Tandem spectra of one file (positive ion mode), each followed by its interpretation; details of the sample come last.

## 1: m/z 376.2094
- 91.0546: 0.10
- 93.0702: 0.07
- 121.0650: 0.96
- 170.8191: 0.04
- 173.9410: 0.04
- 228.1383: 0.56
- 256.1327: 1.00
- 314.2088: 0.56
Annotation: By mass alone: 121.0650 C8H9O+, 93.0702 C7H9+, 91.0546 C7H7+. No confident formula. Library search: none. It comes off at 7.7 min.

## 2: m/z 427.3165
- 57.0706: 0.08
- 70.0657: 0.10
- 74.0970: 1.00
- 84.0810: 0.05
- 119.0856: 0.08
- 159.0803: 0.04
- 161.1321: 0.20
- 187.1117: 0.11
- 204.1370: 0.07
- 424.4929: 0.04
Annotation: Tentative formulas, best first: C23H43N2O5+ (62% of fragment height). The first would be C23H42N2O5 as [M+H]+. Under C23H43N2O5+: assigned ions: 187.1117 C13H15O+, 161.1321 C12H17+, 159.0803 C11H11O+, 119.0856 C9H11+, 84.0810 C5H10N+, 74.0970 C4H12N+, 70.0657 C4H8N+, 57.0706 C4H9+. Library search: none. It comes off at 7.8 min.

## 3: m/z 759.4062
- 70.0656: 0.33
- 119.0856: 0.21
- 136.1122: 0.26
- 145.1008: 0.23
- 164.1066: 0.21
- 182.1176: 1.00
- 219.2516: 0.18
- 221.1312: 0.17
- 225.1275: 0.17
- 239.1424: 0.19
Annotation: By mass alone: 136.1122 C9H14N+, 119.0856 C9H11+, 70.0656 C4H8N+. Commonly read as 70.0656 (proline immonium), though other structures fit. No confident formula. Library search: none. It comes off at 7.8 min.

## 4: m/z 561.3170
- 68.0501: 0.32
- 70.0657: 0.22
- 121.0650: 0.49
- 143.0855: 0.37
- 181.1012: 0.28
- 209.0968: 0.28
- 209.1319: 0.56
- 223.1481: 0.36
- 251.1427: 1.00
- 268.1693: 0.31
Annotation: By mass alone: 143.0855 C11H11+, 121.0650 C8H9O+, 70.0657 C4H8N+, 68.0501 C4H6N+. Commonly read as 70.0657 (proline immonium), though other structures fit. No confident formula. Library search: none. It comes off at 7.8 min.

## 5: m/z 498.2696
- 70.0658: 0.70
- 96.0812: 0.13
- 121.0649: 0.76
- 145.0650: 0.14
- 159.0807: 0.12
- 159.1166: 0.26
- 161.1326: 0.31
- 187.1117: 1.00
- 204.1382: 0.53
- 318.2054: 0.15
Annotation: Tentative formulas, best first: C25H40NO9+ (84% of fragment height). Under C25H40NO9+: fragment formulas: 204.1382 C13H18NO+, 187.1117 C13H15O+, 161.1326 C12H17+, 159.1166 C12H15+, 159.0807 C11H11O+, 145.0650 C10H9O+, 121.0649 C8H9O+. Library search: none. It comes off at 8.0 min.

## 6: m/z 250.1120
- 69.0703: 0.17 (C5H9+)
- 72.0813: 0.14 (C4H10N+)
- 81.0339: 0.06
- 118.0864: 0.05
- 120.0808: 0.07 (C8H10N+)
- 134.0459: 0.04 (C5H4N5+)
- 182.0496: 1.00 (C6H8N5S+)
- 194.0496: 0.11 (C7H8N5S+)
- 204.1020: 0.04
- 250.1118: 0.29 (C11H16N5S+ (precursor))
Annotation: Tentatively N-(3-methylbut-2-enyl)-2-methylsulfanyl-7H-purin-6-amine, CSc1nc(NCC=C(C)C)c2[nH]cnc2n1 (C11H15N5S, [M+H]+). Confidence 0.59. It comes off at 8.0 min.
Chance of each structure for C11H15N5S [M+H]+: N-(3-methylbut-2-enyl)-2-methylsulfanyl-7H-purin-6-amine, CSc1nc(NCC=C(C)C)c2[nH]cnc2n1 (59%); other (41%)

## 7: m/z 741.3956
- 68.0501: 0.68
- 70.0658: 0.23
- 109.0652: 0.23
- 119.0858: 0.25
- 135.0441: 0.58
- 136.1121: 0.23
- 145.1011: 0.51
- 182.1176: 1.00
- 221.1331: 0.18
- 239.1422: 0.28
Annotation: By mass alone: 145.1011 C11H13+, 136.1121 C9H14N+, 119.0858 C9H11+, 109.0652 C7H9O+, 70.0658 C4H8N+, 68.0501 C4H6N+. Commonly read as 70.0658 (proline immonium), though other structures fit. No confident formula. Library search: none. It comes off at 8.2 min.

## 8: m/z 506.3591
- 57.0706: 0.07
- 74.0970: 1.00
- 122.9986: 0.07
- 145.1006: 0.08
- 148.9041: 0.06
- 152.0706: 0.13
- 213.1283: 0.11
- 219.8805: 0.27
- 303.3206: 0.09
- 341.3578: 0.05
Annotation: By mass alone: 152.0706 C8H10NO2+, 74.0970 C4H12N+. Tentative formulas, best first: C28H48N3O5+ (45% of fragment height); C26H53NO6P+ (45% of fragment height). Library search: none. It comes off at 8.2 min.

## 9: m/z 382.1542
- 182.0495: 0.94
- 194.0495: 0.35
- 250.1121: 1.00 (C11H16N5S+)
- 382.1543: 0.21 (C16H24N5O4S+ (precursor))
Annotation: Likely CSc1nc(NCC=C(C)C)c2ncn(C3OC(CO)C(O)C3O)c2n1 (C16H23N5O4S, [M+H]+). Class: Purine nucleosides. Confidence 0.78. It comes off at 8.2 min.
Chance of each structure for C16H23N5O4S [M+H]+: CSc1nc(NCC=C(C)C)c2ncn(C3OC(CO)C(O)C3O)c2n1 (78%); other (22%)

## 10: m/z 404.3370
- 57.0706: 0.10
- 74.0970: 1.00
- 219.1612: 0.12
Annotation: By mass alone: 74.0970 C4H12N+. Tentative formulas, best first: C22H46NO5+ (46% of fragment height). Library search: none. It comes off at 8.2 min.

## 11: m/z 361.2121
- 56.9775: 0.04
- 57.0705: 0.13 (C4H9+)
- 57.9391: 0.04
- 74.0970: 1.00 (C4H12N+)
- 160.9876: 0.05
- 209.7603: 0.04
- 211.8584: 0.04
- 303.3218: 0.07
Annotation: Best ion formula, uncertain: C20H29N2O4+. Confidence 0.83. It comes off at 8.3 min.

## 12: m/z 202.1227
- 120.0810: 0.12 (C8H10N+)
- 135.0806: 0.07 (C9H11O+)
- 150.9124: 0.03
- 160.1123: 0.18 (C11H14N+)
- 174.1279: 0.15 (C12H16N+)
- 184.1119: 0.14 (C13H14N+)
- 200.1073: 0.30
- 202.1227: 1.00 (C13H16NO+ (precursor))
Annotation: Composition C13H16NO+; not identified further. Confidence 0.99. It comes off at 8.4 min.

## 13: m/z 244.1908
- 67.0548: 0.40 (C5H7+)
- 81.0704: 0.16 (C6H9+)
- 83.0860: 0.14 (C6H11+)
- 90.0554: 1.00 (C3H8NO2+)
- 95.0860: 0.13 (C7H11+)
- 109.1015: 0.48 (C8H13+)
- 163.1483: 0.13 (C12H19+)
- 173.1166: 0.13
- 180.1741: 0.33 (C12H22N+)
- 226.1804: 0.54 (C13H24NO2+)
Annotation: A weak lead: FA 10:0 amide of alanine, C13H25NO3, [M+H]+. Confidence 0.53. It comes off at 8.4 min.

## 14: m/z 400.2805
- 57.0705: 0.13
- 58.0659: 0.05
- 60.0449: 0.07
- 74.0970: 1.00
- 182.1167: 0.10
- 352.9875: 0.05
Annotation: By mass alone: 74.0970 C4H12N+, 60.0449 C2H6NO+. Tentative formulas, best first: C20H38N3O5+ (53% of fragment height). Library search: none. It comes off at 8.5 min.

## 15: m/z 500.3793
- 57.0341: 0.07 (C3H5O+)
- 59.0498: 1.00 (C3H7O+)
- 117.0909: 0.16 (C6H13O2+)
- 303.3223: 0.09
Annotation: Likely PPG (8), CC(O)COC(C)COC(C)COC(C)COC(C)COC(C)COC(C)COC(C)CO (C24H50O9, [M+NH4]+). Class: Organooxygen compounds. Confidence 0.70. It comes off at 8.5 min.
Chance of each structure for C24H50O9 [M+NH4]+: PPG (8), CC(O)COC(C)COC(C)COC(C)COC(C)COC(C)COC(C)COC(C)CO (70%); CC(O)COC(C)COC(C)COC(C)COCC(C)OCC(C)OCC(C)OCC(C)O (6%); other (24%)

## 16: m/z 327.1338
- 69.0705: 0.11 (C5H9+)
- 114.0551: 0.76 (C5H8NO2+)
- 116.0707: 0.11 (C5H10NO2+)
- 134.0601: 0.56 (C8H8NO+)
- 146.0965: 0.21 (C10H12N+)
- 162.0547: 0.39 (C9H8NO2+)
- 168.1013: 0.11 (C9H14NO2+)
- 182.1175: 1.00
- 253.1324: 0.13
- 281.1280: 0.47
Annotation: C18H19N2O4+; most likely C18H18N2O4 as [M+H]+. No structure assigned. Class: Carboxylic acids and derivatives. Confidence 0.86. It comes off at 8.5 min.

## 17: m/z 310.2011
- 70.0658: 0.74 (C4H8N+)
- 93.0702: 0.08 (C7H9+)
- 105.0700: 0.19 (C8H9+)
- 121.0650: 0.08 (C8H9O+)
- 133.1011: 0.20 (C10H13+)
- 143.0855: 0.10 (C11H11+)
- 149.0950: 0.09
- 161.0962: 1.00 (C11H13O+)
- 178.1225: 0.16 (C11H16NO+)
- 196.1338: 0.09 (C11H18NO2+)
Annotation: C17H28NO4+; most likely C17H27NO4 as [M+H]+. No structure assigned. Confidence 0.74. It comes off at 8.5 min.

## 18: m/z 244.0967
- 68.0501: 0.10 (C4H6N+)
- 91.0547: 0.19 (C7H7+ benzyl/tropylium)
- 103.0548: 0.15 (C8H7+)
- 105.0700: 0.18 (C8H9+)
- 107.0493: 0.09 (C7H7O+)
- 131.0491: 0.28 (C9H7O+)
- 168.0809: 0.15 (C12H10N+)
- 170.0964: 1.00 (C12H12N+)
- 198.0911: 0.53 (C13H12NO+)
- 216.1019: 0.38 (C13H14NO2+)
Annotation: Likely 2-(2-formylpyrrol-1-yl)-3-phenylpropanoic acid, O=Cc1cccn1C(Cc1ccccc1)C(=O)O (C14H13NO3, [M+H]+). Confidence 0.71. It comes off at 8.6 min.
Chance of each structure for C14H13NO3 [M+H]+: 2-(2-formylpyrrol-1-yl)-3-phenylpropanoic acid, O=Cc1cccn1C(Cc1ccccc1)C(=O)O (71%); O=C(O)C1=CCC2C(Cc3ccccc3)C(=O)N12 (4%); other (25%)

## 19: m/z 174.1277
- 60.0449: 0.06
- 118.0657: 0.11 (C8H8N+)
- 118.0734: 0.04
- 132.0807: 0.28 (C9H10N+)
- 144.0804: 0.03 (C10H10N+)
- 145.0886: 0.05 (C10H11N+•)
- 146.0959: 0.03 (C10H12N+)
- 158.0961: 0.03 (C11H12N+)
- 159.1041: 0.07 (C11H13N+•)
- 174.1276: 1.00 (C12H16N+ (precursor))
Annotation: Likely 2,2,4-Trimethyl-1,2-dihydroquinoline, CC1=CC(C)(C)Nc2ccccc21 or a close isomer (C12H15N, [M+H]+). Class: Quinolines and derivatives. Confidence 0.71. It comes off at 8.7 min.
Chance of each structure for C12H15N [M+H]+: 2,2,4-Trimethyl-1,2-dihydroquinoline, CC1=CC(C)(C)Nc2ccccc21 (42%); other (58%)

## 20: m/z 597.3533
- 70.0657: 0.29 (C4H8N+)
- 109.0649: 0.14 (C7H9O+)
- 119.0859: 0.22 (C9H11+)
- 135.0436: 0.14 (C8H7O2+)
- 136.1120: 0.36 (C9H14N+)
- 145.1011: 0.21 (C11H13+)
- 164.1074: 0.20 (C10H14NO+)
- 182.1177: 1.00 (C10H16NO2+)
- 197.1317: 0.14
- 239.1429: 0.17 (C17H19O+)
Annotation: Best ion formula, uncertain: C34H49N2O7+. Confidence 0.63. It comes off at 8.8 min.

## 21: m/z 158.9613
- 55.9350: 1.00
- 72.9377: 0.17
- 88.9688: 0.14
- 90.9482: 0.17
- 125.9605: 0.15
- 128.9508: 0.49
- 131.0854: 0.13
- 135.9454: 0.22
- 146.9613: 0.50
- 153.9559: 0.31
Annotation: Reads as inorganic or metal-containing ion. Confidence 0.80. It comes off at 8.8 min.

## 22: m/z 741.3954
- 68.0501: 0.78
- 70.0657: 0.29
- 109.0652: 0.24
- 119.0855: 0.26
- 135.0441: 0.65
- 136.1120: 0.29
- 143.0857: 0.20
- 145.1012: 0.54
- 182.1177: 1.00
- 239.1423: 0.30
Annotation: By mass alone: 145.1012 C11H13+, 143.0857 C11H11+, 136.1120 C9H14N+, 119.0855 C9H11+, 109.0652 C7H9O+, 70.0657 C4H8N+, 68.0501 C4H6N+. Commonly read as 70.0657 (proline immonium), though other structures fit. No confident formula. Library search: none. It comes off at 8.9 min.

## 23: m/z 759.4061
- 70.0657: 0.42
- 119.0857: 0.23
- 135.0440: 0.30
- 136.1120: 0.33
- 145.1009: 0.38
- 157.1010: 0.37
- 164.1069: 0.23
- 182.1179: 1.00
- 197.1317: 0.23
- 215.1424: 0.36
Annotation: By mass alone: 164.1069 C10H14NO+, 136.1120 C9H14N+, 119.0857 C9H11+, 70.0657 C4H8N+. Commonly read as 70.0657 (proline immonium), though other structures fit. No confident formula. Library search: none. It comes off at 8.9 min.

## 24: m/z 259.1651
- 59.0498: 0.30 (C3H7O+)
- 69.0706: 0.09 (C5H9+)
- 86.0970: 0.52 (C5H12N+)
- 100.0758: 0.06 (C5H10NO+)
- 145.0971: 0.18 (C6H13N2O2+)
- 146.0812: 0.13 (C6H12NO3+)
- 157.0973: 0.34 (C7H13N2O2+)
- 213.1597: 1.00 (C11H21N2O2+)
Annotation: Tentatively CC(C)CC(=NO)C(=O)NC(CC(C)C)C(=O)O or a related isomer (C12H22N2O4, [M+H]+). Class: Carboxylic acids and derivatives. Confidence 0.59. It comes off at 8.9 min.
Chance of each structure for C12H22N2O4 [M+H]+: CC(C)CC(=NO)C(=O)NC(CC(C)C)C(=O)O (59%); CCC(C)C(NC(=O)C(CC(C)C)=NO)C(=O)O (in silico) (4%); other (37%)

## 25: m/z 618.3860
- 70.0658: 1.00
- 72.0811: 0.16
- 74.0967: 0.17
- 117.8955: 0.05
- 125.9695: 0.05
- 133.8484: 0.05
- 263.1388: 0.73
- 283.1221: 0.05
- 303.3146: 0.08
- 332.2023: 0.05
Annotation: By mass alone: 74.0967 C4H12N+, 72.0811 C4H10N+, 70.0658 C4H8N+. Commonly read as 70.0658 (proline immonium), though other structures fit. No confident formula. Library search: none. It comes off at 9.0 min.

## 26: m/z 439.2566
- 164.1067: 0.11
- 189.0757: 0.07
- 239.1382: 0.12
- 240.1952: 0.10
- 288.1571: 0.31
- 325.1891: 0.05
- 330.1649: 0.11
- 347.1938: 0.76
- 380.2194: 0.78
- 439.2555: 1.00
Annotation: No confident formula. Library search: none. It comes off at 9.0 min.

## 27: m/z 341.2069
- 69.0705: 0.16 (C5H9+)
- 86.0969: 0.04 (C5H12N+)
- 91.0576: 0.04
- 114.0552: 1.00 (C5H8NO2+)
- 182.1176: 0.99 (C10H16NO2+)
- 210.1134: 0.09 (C11H16NO3+)
Annotation: C17H29N2O5+; most likely C17H28N2O5 as [M+H]+. No structure assigned. Confidence 0.89. It comes off at 9.0 min.

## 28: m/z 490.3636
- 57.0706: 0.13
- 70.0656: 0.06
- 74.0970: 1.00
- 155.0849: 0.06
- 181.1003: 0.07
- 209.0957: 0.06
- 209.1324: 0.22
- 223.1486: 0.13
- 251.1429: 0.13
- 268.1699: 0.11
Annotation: By mass alone: 74.0970 C4H12N+, 70.0656 C4H8N+. Tentative formulas, best first: C28H48N3O4+ (78% of fragment height). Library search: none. It comes off at 9.1 min.

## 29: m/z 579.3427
- 68.0500: 0.66 (C4H6N+)
- 70.0657: 0.62 (C4H8N+)
- 108.0812: 0.27 (C7H10N+)
- 109.0647: 0.29 (C7H9O+)
- 119.0856: 0.38 (C9H11+)
- 135.0441: 0.62 (C8H7O2+)
- 136.1120: 0.32 (C9H14N+)
- 145.1007: 0.50 (C11H13+)
- 182.1176: 1.00 (C10H16NO2+)
- 239.1427: 0.42 (C17H19O+)
Annotation: Best ion formula, uncertain: C34H47N2O6+. Confidence 0.81. It comes off at 9.1 min.

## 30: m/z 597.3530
- 68.0501: 0.31 (C4H6N+)
- 70.0657: 0.40 (C4H8N+)
- 119.0855: 0.44 (C9H11+)
- 133.1012: 0.35 (C10H13+)
- 136.1121: 0.32 (C9H14N+)
- 145.1012: 0.28 (C11H13+)
- 157.1011: 0.59 (C12H13+)
- 164.1068: 0.27 (C10H14NO+)
- 182.1177: 1.00 (C10H16NO2+)
- 215.1430: 0.54 (C15H19O+)
Annotation: Best ion formula, uncertain: C34H49N2O7+. Confidence 0.63. It comes off at 9.1 min.

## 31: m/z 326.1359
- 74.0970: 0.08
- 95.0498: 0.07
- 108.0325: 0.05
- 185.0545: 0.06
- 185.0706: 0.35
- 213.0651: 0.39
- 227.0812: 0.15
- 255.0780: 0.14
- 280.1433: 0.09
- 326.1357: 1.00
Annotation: Composition C17H21NNaO4+; not identified further. Another ion of the same compound would help confirm this. It comes off at 9.1 min.

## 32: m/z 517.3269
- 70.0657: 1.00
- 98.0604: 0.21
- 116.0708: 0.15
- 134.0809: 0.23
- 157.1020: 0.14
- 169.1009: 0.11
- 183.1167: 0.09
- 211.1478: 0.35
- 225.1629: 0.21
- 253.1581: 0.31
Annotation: By mass alone: 157.1020 C12H13+, 134.0809 C5H12NO3+, 116.0708 C5H10NO2+, 98.0604 C5H8NO+, 70.0657 C4H8N+. Commonly read as 70.0657 (proline immonium), though other structures fit. No confident formula. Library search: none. It comes off at 9.1 min.

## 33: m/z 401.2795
- 70.0658: 1.00 (C4H8N+)
- 84.0812: 0.17 (C5H10N+)
- 157.1007: 0.26 (C12H13+)
- 169.1008: 0.16 (C13H13+)
- 211.1481: 0.52 (C16H19+)
- 225.1638: 0.23 (C17H21+)
- 235.1476: 0.16
- 253.1584: 0.42 (C18H21O+)
- 270.1846: 0.46
- 384.2521: 0.14
Annotation: Best ion formula, uncertain: C24H37N2O3+. Confidence 0.74. It comes off at 9.1 min.

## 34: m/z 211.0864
- 70.0657: 0.05
- 86.0969: 0.07
- 98.0602: 0.02
- 123.0808: 0.01
- 138.1273: 0.01
- 169.0762: 0.08 (C11H9N2+)
- 183.1491: 0.01
- 185.0710: 0.01 (C11H9N2O+)
- 193.0757: 0.11 (C13H9N2+)
- 211.0864: 1.00 (C13H11N2O+ (precursor))
Annotation: Tentatively 1-acetyl beta carboline, CC(=O)c1nccc2c1[nH]c1ccccc12 (C13H10N2O, [M+H]+). Confidence 0.62. It comes off at 9.2 min.
Chance of each structure for C13H10N2O [M+H]+: 1-acetyl beta carboline, CC(=O)c1nccc2c1[nH]c1ccccc12 (62%); 1-(9H-pyrido[3,4-b]indol-3-yl)ethanone, CC(=O)c1cc2c(cn1)[nH]c1ccccc12 (5%); other (33%)

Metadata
Source: Bacillus subtilis and Botrytis cinerea
Mass spectrometer: Q Exactive HF
Method: native metabolomics, Q Exactive HF
Treatment: co-culture
Data set: 20220712- Native metabolomics
